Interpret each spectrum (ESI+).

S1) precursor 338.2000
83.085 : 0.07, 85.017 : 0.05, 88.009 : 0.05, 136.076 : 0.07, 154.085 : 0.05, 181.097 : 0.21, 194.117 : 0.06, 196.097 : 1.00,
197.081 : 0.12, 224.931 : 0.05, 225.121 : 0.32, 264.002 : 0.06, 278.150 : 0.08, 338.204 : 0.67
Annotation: Fragments with one fitting formula: 136.076 C8H10NO+, 83.085 C6H11+. tR 2.8 min.

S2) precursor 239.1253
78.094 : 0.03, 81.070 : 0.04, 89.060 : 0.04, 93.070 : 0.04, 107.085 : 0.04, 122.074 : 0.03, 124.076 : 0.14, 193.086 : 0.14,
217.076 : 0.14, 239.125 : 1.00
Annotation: The ion is C11H20NaO4+. Another ion of the same compound would help confirm this. tR 2.8 min.

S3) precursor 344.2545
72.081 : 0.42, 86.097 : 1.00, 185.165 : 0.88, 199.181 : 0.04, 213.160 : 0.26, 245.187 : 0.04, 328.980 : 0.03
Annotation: Tentatively Val-Leu-Ile, CCC(C)C(NC(=O)C(CC(C)C)NC(=O)C(N)C(C)C)C(=O)O or a related isomer (C17H33N3O4, [M+H]+). Class: Polypeptides. Confidence 0.52. tR 2.8 min.
Candidates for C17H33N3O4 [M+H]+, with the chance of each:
  Val-Ile-Ile, CCC(C)C(NC(=O)C(NC(=O)C(N)C(C)C)C(C)CC)C(=O)O: 0.06
  Val-Ile-Leu, CCC(C)C(NC(=O)C(N)C(C)C)C(=O)NC(CC(C)C)C(=O)O: 0.04
  Val-Leu-Ile, CCC(C)C(NC(=O)C(CC(C)C)NC(=O)C(N)C(C)C)C(=O)O: 0.03
  not listed: 0.87
Peak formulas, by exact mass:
  m/z 72.081 C4H10N+
  m/z 86.097 C5H12N+
  m/z 185.165 C10H21N2O+
  m/z 213.160 C11H21N2O2+
  m/z 245.187 C12H25N2O3+ loss of C5H9NO

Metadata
Organism or sample type: Rattus norvegicus
MS platform: Q Exactive
Preparation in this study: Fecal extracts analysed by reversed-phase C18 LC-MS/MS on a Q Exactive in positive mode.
This injection: setting: chronic disruption of rhythms; material: feces; treatment: prebiotic diet
Study: ONR Primary - Rat - fecal
Accession: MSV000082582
